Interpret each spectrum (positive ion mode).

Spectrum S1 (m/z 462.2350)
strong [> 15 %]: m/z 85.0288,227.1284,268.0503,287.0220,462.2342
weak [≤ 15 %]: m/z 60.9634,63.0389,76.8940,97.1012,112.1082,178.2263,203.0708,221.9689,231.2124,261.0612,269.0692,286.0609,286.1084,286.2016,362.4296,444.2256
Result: Tentative composition C21H36NO10+. This scan alone may not settle the call. Estimated probability 0.75. CE 25.
Peak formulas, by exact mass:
- 85.0288: C4H5O2+
- 97.1012: C7H13+
- 203.0708: C12H11O3+
- 227.1284: C12H19O4+
- 261.0612: C10H13O8+
- 286.2016: C15H28NO4+
- 462.2342: precursor

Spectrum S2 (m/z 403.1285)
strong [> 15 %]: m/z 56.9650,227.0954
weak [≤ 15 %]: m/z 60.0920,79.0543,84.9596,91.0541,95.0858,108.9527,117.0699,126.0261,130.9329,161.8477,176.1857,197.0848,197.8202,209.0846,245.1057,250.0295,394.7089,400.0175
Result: Precursor loses C6H8O6 to 227.0954. Fragments with one fitting formula: 117.0699 C9H9+, 95.0858 C7H11+, 91.0541 C7H7+, 79.0543 C6H7+. CE 80.

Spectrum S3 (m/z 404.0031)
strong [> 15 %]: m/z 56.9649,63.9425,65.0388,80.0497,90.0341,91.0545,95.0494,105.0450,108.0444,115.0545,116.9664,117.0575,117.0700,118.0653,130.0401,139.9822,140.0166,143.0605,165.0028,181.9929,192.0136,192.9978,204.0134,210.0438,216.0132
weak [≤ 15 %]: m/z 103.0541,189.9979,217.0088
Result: Fragments with one fitting formula: 143.0605 C9H7N2+, 130.0401 C7H4N3+, 118.0653 C8H8N+, 117.0700 C9H9+, 115.0545 C9H7+, 108.0444 C6H6NO+, 105.0450 C6H5N2+, 103.0541 C8H7+, 95.0494 C6H7O+, 91.0545 C7H7+, 90.0341 C6H4N+, 80.0497 C5H6N+, 65.0388 C5H5+. Often a marker: 91.0545 (benzyl or tropylium); isomers are possible. CE 80.

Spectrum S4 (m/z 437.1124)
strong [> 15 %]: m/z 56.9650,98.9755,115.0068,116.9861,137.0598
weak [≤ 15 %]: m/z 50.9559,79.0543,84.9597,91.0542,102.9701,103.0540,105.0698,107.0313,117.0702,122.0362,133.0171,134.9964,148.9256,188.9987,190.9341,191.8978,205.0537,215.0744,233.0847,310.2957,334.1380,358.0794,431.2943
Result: Fragments with one fitting formula: 105.0698 C8H9+, 91.0542 C7H7+. CE 80.

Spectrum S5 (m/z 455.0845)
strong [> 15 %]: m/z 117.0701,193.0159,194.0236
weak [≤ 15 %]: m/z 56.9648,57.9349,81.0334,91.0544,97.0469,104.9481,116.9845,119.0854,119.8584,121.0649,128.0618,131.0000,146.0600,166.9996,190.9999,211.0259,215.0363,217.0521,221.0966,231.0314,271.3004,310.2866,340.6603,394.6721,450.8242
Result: Fragments with one fitting formula: 146.0600 C9H8NO+, 121.0649 C8H9O+, 119.0854 C9H11+, 117.0701 C9H9+, 91.0544 C7H7+, 81.0334 C5H5O+. CE 80.

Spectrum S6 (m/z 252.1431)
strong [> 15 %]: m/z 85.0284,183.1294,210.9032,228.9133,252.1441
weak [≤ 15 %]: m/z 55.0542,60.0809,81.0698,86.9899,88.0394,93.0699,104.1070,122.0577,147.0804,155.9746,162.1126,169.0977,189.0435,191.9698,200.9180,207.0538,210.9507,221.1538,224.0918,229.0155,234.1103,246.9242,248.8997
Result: Fragments with one fitting formula: 162.1126 C7H16NO3+, 147.0804 C10H11O+, 104.1070 C5H14NO+, 93.0699 C7H9+, 88.0394 C3H6NO2+, 81.0698 C6H9+, 60.0809 C3H10N+, 55.0542 C4H7+. CE 15.

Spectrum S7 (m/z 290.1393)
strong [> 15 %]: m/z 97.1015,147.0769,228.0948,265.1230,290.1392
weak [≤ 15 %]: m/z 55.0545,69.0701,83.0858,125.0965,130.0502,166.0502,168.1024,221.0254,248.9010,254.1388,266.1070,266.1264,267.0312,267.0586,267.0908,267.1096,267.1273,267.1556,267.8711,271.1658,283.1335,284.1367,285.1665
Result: Likely formula C16H19NO4 ([M+H]+, ion C16H20NO4+). CE 15.

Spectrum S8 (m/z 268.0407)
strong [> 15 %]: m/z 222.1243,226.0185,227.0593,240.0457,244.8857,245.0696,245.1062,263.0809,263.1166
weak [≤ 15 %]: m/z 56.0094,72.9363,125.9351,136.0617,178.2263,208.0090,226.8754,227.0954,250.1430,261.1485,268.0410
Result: Precursor loses CO to 240.0457. CE 20.

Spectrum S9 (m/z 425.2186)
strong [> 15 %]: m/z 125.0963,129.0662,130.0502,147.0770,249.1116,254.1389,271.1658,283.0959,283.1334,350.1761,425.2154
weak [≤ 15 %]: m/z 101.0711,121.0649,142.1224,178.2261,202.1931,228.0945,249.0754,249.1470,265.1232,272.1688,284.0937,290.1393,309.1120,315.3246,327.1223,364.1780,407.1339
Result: Formula candidates: C23H29N4O4+ (85% of fragment height). Top candidate: [M+H]+ of C23H28N4O4. Assuming C23H29N4O4+: fragment formulas: 350.1761 C22H24NO3+, 309.1120 C19H17O4+, 290.1393 C16H20NO4+, 283.1334 C18H19O3+, 271.1658 C13H23N2O4+, 265.1232 C18H17O2+, 254.1389 C13H20NO4+, 147.0770 C5H11N2O3+, 142.1224 C8H16NO+, 130.0502 C5H8NO3+, 129.0662 C5H9N2O2+, 125.0963 C8H13O+, 121.0649 C8H9O+, 101.0711 C4H9N2O+. CE 20.

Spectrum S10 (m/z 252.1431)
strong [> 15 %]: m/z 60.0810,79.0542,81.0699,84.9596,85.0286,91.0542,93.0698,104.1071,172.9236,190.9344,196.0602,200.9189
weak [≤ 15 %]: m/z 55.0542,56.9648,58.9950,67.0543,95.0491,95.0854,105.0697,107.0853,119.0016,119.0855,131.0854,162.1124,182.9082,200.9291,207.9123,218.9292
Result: Fragments with one fitting formula: 162.1124 C7H16NO3+, 131.0854 C10H11+, 119.0855 C9H11+, 107.0853 C8H11+, 105.0697 C8H9+, 104.1071 C5H14NO+, 95.0854 C7H11+, 95.0491 C6H7O+, 93.0698 C7H9+, 91.0542 C7H7+, 81.0699 C6H9+, 79.0542 C6H7+, 67.0543 C5H7+, 60.0810 C3H10N+, 55.0542 C4H7+. Often a marker: 104.1071 (choline), 91.0542 (benzyl or tropylium); isomers are possible. CE 50.

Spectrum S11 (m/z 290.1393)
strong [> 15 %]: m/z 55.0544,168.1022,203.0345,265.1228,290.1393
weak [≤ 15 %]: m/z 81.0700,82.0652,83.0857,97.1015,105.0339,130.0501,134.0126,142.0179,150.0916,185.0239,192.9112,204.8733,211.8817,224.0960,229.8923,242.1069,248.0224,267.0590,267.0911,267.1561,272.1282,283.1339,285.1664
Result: Tentatively Benzoylecgonine, CN1C2CCC1C(C(=O)O)C(OC(=O)c1ccccc1)C2 or a related isomer (C16H19NO4, [M+H]+). Estimated probability 0.53. CE 30.
Possible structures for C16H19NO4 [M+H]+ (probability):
- Benzoylecgonine, CN1C2CCC1C(C(=O)O)C(OC(=O)c1ccccc1)C2 10%
- not listed 90%
Peak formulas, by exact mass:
- 55.0544: C4H7+
- 81.0700: C6H9+
- 82.0652: C5H8N+
- 83.0857: C6H11+
- 97.1015: C7H13+
- 105.0339: C7H5O+
- 130.0501: C5H8NO3+
- 150.0916: C9H12NO+
- 168.1022: C9H14NO2+
- 203.0345: C11H7O4+ (C5H13N lost)
- 272.1282: C16H18NO3+ (H2O lost)
- 290.1393: precursor

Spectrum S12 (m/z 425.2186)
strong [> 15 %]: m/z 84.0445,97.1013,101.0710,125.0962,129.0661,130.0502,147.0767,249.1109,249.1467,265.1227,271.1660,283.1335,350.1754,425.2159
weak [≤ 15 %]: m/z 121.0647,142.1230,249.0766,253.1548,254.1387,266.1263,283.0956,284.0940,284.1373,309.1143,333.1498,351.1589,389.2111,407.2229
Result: Formula candidates: C23H29N4O4+ (87% of fragment height). Top candidate: [M+H]+ of C23H28N4O4. Assuming C23H29N4O4+: fragments: 350.1754 C22H24NO3+, 309.1143 C20H13N4+, 283.1335 C18H19O3+, 271.1660 C13H23N2O4+, 265.1227 C18H17O2+, 254.1387 C13H20NO4+, 253.1548 C13H21N2O3+, 249.0766 C14H9N4O+, 147.0767 C5H11N2O3+, 142.1230 C8H16NO+, 130.0502 C5H8NO3+, 129.0661 C5H9N2O2+, 125.0962 C8H13O+, 121.0647 C8H9O+, 101.0710 C4H9N2O+, 97.1013 C7H13+, 84.0445 C4H6NO+. CE 30.

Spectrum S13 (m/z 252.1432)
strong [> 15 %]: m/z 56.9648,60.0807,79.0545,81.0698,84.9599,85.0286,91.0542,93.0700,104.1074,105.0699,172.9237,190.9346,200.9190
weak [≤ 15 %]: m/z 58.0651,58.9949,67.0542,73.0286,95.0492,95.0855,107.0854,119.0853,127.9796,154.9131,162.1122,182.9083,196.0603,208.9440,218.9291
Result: Fragments with one fitting formula: 119.0853 C9H11+, 107.0854 C8H11+, 105.0699 C8H9+, 104.1074 C5H14NO+, 95.0855 C7H11+, 95.0492 C6H7O+, 93.0700 C7H9+, 91.0542 C7H7+, 81.0698 C6H9+, 79.0545 C6H7+, 73.0286 C3H5O2+, 67.0542 C5H7+, 60.0807 C3H10N+, 58.0651 C3H8N+. Often a marker: 104.1074 (choline), 91.0542 (benzyl or tropylium); isomers are possible. CE 60.

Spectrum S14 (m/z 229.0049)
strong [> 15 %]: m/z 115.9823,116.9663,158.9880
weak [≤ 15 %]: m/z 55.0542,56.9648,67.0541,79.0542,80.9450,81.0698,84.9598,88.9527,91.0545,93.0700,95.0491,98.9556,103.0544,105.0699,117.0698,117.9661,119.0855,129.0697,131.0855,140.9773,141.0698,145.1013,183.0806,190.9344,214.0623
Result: Unassigned. CE 50.

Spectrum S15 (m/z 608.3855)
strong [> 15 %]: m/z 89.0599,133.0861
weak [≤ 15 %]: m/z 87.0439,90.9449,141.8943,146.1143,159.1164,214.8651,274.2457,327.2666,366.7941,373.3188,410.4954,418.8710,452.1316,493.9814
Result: [M+NH4]+ of C26H54O14, probably HO-PEG13-OH, OCCOCCOCCOCCOCCOCCOCCOCCOCCOCCOCCOCCOCCO. This scan alone may not settle the call. Estimated probability 0.89. CE 40.
Possible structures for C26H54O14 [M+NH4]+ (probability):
- HO-PEG13-OH, OCCOCCOCCOCCOCCOCCOCCOCCOCCOCCOCCOCCOCCO 89%
- not listed 11%
Peak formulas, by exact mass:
- 87.0439: C4H7O2+
- 89.0599: C4H9O2+ (piece *CCOCCO)
- 133.0861: C6H13O3+ (piece *CCOCCOCCO)
- 159.1164: C12H15+

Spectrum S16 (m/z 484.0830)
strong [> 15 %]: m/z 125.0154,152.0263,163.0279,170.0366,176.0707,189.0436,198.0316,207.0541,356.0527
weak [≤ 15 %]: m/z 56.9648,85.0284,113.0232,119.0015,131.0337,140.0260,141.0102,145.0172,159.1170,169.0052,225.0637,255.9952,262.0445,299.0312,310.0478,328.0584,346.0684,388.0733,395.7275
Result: [M+H]+ of C21H22ClNO8S; probably O=C(O)C1OC(OC(=O)C(c2ccccc2Cl)N2CCc3sccc3C2)C(O)C(O)C1O or a near isomer. Estimated probability 0.73. CE 40.
Possible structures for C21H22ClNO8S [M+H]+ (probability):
- O=C(O)C1OC(OC(=O)C(c2ccccc2Cl)N2CCc3sccc3C2)C(O)C(O)C1O 73%
- not listed 27%
Peak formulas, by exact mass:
- 85.0284: C4H5O2+
- 113.0232: C5H5O3+
- 125.0154: C7H6Cl+
- 131.0337: C5H7O4+
- 140.0260: C7H7ClN+
- 141.0102: C7H6ClO+
- 152.0263: C8H7ClN+
- 159.1170: C12H15+
- 169.0052: C8H6ClO2+
- 170.0366: C8H9ClNO+
- 176.0707: C10H10NO2+
- 198.0316: C9H9ClNO2+
- 299.0312: C13H12ClO6+
- 328.0584: C14H15ClNO6+
- 346.0684: C14H17ClNO7+
- 356.0527: C15H15ClNO7+

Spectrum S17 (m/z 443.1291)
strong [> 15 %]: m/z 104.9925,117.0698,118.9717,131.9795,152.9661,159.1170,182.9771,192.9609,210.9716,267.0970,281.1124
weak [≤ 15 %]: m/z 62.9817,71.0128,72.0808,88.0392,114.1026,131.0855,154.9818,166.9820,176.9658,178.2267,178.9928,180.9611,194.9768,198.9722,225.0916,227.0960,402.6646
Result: Precursor loses C6H8O6 to 267.0970. Fragments with one fitting formula: 159.1170 C12H15+, 131.0855 C10H11+, 117.0698 C9H9+, 114.1026 C5H12N3+, 88.0392 C3H6NO2+, 72.0808 C4H10N+, 71.0128 C3H3O2+. CE 50.

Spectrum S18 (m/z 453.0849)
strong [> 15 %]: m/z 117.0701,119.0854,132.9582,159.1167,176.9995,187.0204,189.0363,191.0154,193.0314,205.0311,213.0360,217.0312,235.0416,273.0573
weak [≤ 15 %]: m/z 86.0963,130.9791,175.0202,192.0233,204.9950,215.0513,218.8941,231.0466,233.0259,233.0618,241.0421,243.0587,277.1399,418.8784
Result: Fragments with one fitting formula: 159.1167 C12H15+, 119.0854 C9H11+, 117.0701 C9H9+, 86.0963 C5H12N+. CE 50.

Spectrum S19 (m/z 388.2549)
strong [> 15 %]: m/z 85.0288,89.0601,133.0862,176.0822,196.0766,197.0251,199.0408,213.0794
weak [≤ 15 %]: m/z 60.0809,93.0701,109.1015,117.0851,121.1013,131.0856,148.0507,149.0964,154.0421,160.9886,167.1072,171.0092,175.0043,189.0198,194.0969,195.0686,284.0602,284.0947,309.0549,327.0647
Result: [M+NH4]+ of C16H34O9, probably Octaethylene glycol, OCCOCCOCCOCCOCCOCCOCCOCCO. Estimated probability 0.81. CE 40.
Possible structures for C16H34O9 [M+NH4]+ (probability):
- Octaethylene glycol, OCCOCCOCCOCCOCCOCCOCCOCCO 81%
- not listed 19%
Peak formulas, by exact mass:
- 85.0288: C4H5O2+
- 89.0601: C4H9O2+ (piece *CCOCCO)
- 93.0701: C7H9+
- 109.1015: C8H13+
- 121.1013: C9H13+
- 131.0856: C10H11+
- 133.0862: C6H13O3+ (piece *CCOCCOCCO)
- 149.0964: C10H13O+
- 167.1072: C10H15O2+

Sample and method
Organism listed for the study: Homo sapiens
Study: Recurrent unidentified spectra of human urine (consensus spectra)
